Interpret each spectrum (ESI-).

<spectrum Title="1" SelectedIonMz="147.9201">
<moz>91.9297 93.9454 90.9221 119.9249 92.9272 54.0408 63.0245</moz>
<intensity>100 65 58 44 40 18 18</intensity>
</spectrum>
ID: Reads as inorganic or metal-containing ion. (p = 0.80). Retention time: 4.2 min. Energy setting: 21.5.

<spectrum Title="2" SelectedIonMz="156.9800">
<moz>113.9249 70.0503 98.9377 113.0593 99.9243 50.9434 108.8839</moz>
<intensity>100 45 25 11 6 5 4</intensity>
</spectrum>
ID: Reads as inorganic or metal-containing ion. (p = 0.80). Retention time: 4.2 min. Energy setting: 21.5.

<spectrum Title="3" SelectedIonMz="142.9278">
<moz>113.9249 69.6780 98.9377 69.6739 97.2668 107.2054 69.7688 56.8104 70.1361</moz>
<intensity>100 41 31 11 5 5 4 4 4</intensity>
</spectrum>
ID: Reads as inorganic or metal-containing ion. This scan alone may not settle the call. (p = 0.78). Retention time: 4.3 min. Energy setting: 21.5.

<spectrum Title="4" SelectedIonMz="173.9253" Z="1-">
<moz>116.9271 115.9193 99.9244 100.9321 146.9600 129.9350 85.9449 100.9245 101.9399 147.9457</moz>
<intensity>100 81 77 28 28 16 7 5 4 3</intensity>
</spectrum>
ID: Reads as inorganic or metal-containing ion. (p = 0.80). Retention time: 4.3 min. Energy setting: 21.5.

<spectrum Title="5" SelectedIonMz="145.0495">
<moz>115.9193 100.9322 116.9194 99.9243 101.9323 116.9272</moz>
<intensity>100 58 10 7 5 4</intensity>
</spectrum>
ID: Reads as inorganic or metal-containing ion. (p = 0.80) The spectrum may be mixed. Retention time: 4.2 min. Energy setting: 21.5.

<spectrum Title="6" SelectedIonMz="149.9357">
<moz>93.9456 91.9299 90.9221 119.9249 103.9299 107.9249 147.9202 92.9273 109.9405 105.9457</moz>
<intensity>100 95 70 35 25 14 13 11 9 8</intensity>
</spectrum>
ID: Reads as inorganic or metal-containing ion. (p = 0.80). Retention time: 4.3 min. Energy setting: 21.5.

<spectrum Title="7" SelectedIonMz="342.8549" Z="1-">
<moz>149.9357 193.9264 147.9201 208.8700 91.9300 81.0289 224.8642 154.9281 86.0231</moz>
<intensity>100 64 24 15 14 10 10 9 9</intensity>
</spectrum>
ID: Reads as inorganic or metal-containing ion. (p = 0.80). Retention time: 4.2 min. Energy setting: 21.5.

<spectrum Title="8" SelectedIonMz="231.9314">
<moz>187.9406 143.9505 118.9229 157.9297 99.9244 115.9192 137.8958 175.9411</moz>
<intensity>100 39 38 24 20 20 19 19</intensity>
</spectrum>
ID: Reads as inorganic or metal-containing ion. (p = 0.80). Retention time: 4.2 min. Energy setting: 21.5.

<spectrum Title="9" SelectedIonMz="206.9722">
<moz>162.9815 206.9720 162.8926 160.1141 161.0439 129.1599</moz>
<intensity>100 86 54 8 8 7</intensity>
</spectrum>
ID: Reads as inorganic or metal-containing ion. (p = 0.80). Retention time: 4.2 min. Energy setting: 21.5.

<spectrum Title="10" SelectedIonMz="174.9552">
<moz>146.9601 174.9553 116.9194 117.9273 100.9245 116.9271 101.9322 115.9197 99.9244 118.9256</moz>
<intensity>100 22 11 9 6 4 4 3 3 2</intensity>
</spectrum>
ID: Reads as inorganic or metal-containing ion. (p = 0.80). Retention time: 4.3 min. Energy setting: 21.5.

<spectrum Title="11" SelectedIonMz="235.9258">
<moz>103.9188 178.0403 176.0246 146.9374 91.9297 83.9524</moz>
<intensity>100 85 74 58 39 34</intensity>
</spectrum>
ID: Reads as inorganic or metal-containing ion. This scan alone may not settle the call. (p = 0.78). Retention time: 4.3 min. Energy setting: 21.5.

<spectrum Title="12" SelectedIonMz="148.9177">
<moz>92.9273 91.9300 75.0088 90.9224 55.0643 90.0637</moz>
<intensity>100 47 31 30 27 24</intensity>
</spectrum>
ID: Reads as inorganic or metal-containing ion. (p = 0.80). Retention time: 4.2 min. Energy setting: 21.5.

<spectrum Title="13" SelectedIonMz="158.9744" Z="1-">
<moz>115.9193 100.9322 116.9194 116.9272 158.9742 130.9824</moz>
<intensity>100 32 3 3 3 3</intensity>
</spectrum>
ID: Reads as inorganic or metal-containing ion. (p = 0.80). Retention time: 4.1 min. Energy setting: 21.5.

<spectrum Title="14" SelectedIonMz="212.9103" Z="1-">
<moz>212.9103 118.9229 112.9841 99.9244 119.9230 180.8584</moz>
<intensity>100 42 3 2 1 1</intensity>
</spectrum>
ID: Reads as inorganic or metal-containing ion. (p = 0.80). Retention time: 4.4 min. Energy setting: 21.5.

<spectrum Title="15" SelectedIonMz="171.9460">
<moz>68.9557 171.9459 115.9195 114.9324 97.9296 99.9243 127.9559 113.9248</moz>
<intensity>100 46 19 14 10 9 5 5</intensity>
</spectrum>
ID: Reads as inorganic or metal-containing ion. (p = 0.80). Retention time: 4.0 min. Energy setting: 21.5.

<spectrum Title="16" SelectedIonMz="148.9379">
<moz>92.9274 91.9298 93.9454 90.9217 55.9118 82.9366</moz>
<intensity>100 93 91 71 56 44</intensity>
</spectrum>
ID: Reads as inorganic or metal-containing ion. (p = 0.80) The spectrum may be mixed. Retention time: 4.3 min. Energy setting: 21.5.

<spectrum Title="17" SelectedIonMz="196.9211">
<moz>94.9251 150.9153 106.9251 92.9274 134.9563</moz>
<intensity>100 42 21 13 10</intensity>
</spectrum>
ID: Reads as inorganic or metal-containing ion. This scan alone may not settle the call. (p = 0.78). Retention time: 4.1 min. Energy setting: 21.5.

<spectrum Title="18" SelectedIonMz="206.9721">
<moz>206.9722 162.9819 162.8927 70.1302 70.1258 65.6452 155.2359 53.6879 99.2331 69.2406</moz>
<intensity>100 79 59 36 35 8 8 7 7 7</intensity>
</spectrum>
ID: Reads as inorganic or metal-containing ion. This scan alone may not settle the call. (p = 0.78). Retention time: 4.1 min. Energy setting: 21.5.

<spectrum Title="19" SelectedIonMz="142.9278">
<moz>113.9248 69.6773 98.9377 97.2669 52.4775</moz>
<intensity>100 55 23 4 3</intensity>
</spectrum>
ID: Reads as inorganic or metal-containing ion. This scan alone may not settle the call. (p = 0.78). Retention time: 4.1 min. Energy setting: 21.5.

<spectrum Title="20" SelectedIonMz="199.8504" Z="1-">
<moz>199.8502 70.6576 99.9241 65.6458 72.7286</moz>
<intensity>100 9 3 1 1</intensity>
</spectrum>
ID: Reads as inorganic or metal-containing ion. This scan alone may not settle the call. (p = 0.78). Retention time: 4.3 min. Energy setting: 21.5.

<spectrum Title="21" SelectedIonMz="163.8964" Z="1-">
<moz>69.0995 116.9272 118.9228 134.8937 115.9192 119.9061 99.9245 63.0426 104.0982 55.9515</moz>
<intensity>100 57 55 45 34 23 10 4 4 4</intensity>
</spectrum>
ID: Reads as inorganic or metal-containing ion. (p = 0.80). Retention time: 4.4 min. Energy setting: 21.5.

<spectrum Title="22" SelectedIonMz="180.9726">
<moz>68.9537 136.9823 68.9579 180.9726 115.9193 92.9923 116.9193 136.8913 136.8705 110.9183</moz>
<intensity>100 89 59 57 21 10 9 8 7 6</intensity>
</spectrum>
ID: Reads as inorganic or metal-containing ion. This scan alone may not settle the call. (p = 0.78). Retention time: 4.2 min. Energy setting: 21.5.

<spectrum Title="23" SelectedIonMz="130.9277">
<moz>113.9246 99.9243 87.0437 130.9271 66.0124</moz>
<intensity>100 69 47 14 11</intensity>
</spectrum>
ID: Reads as inorganic or metal-containing ion. (p = 0.80). Retention time: 4.3 min. Energy setting: 21.5.

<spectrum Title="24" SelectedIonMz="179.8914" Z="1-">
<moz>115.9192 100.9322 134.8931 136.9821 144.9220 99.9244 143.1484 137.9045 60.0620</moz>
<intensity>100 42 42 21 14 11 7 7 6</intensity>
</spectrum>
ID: Reads as inorganic or metal-containing ion. (p = 0.80). Retention time: 4.1 min. Energy setting: 21.5.

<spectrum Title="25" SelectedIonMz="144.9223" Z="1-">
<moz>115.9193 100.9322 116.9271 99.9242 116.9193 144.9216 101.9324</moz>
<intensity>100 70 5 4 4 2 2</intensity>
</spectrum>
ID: Reads as inorganic or metal-containing ion. (p = 0.80). Retention time: 4.4 min. Energy setting: 21.5.

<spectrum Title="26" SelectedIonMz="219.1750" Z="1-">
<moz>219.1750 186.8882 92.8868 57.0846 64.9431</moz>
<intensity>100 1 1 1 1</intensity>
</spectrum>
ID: Tentative composition C15H23O-. This scan alone may not settle the call. Retention time: 4.2 min. Energy setting: 21.5.

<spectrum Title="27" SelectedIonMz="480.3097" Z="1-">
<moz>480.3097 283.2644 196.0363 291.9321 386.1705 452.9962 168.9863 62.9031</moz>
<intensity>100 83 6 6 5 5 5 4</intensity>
<ion>"C23H47NO7P- precursor" "C18H35O2- (C5H12NO5P lost)" "" "" "" "" "" ""</ion>
</spectrum>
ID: Probably LPE 18:0, C23H48NO7P, as [M-H]-. (p = 0.76). Retention time: 4.4 min. Energy setting: 21.5.

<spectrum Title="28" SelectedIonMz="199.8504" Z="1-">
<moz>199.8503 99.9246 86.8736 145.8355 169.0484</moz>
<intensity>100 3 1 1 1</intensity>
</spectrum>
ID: Reads as inorganic or metal-containing ion. (p = 0.65). Retention time: 4.1 min. Energy setting: 21.5.

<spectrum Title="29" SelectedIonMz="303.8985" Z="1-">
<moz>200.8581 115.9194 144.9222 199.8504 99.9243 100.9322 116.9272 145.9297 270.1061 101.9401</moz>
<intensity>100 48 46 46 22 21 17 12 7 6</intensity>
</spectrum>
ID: Reads as inorganic or metal-containing ion. (p = 0.80). Retention time: 4.1 min. Energy setting: 21.5.

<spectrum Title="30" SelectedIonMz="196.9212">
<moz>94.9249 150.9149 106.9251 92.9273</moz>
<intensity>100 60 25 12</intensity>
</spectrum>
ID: Reads as inorganic or metal-containing ion. This scan alone may not settle the call. (p = 0.78). Retention time: 4.4 min. Energy setting: 21.5.

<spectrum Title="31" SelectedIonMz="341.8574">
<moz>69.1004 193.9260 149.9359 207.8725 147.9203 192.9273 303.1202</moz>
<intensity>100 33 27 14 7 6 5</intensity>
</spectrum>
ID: Reads as inorganic or metal-containing ion. (p = 0.80). Retention time: 4.2 min. Energy setting: 21.5.

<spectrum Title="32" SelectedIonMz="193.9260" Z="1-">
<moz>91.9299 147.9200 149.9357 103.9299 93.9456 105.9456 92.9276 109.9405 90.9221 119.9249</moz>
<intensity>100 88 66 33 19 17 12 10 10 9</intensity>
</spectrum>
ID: Reads as inorganic or metal-containing ion. (p = 0.80). Retention time: 4.1 min. Energy setting: 21.5.

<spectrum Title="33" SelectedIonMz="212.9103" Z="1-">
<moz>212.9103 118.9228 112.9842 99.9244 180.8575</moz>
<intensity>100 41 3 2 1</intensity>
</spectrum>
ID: Reads as inorganic or metal-containing ion. (p = 0.80). Retention time: 4.0 min. Energy setting: 21.5.

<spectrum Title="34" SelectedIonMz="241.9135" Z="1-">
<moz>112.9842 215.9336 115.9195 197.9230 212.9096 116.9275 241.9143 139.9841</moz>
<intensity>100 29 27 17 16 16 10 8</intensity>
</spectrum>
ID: Reads as inorganic or metal-containing ion. (p = 0.80). Retention time: 4.4 min. Energy setting: 21.5.

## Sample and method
Organism: Solanum lycopersicum
Instrument: Thermo Q Exactive Plus Orbitrap
Preparation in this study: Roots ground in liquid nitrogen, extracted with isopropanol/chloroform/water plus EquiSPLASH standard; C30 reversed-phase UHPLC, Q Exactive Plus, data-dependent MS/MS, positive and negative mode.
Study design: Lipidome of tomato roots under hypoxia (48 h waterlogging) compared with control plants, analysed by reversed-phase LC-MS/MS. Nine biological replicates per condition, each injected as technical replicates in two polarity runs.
This injection: strain: Moneymaker; treatment: control (no waterlogging); material: roots; method: C30 reversed phase, negative mode; extract: isopropanol/chloroform/methanol lipid extraction
Study: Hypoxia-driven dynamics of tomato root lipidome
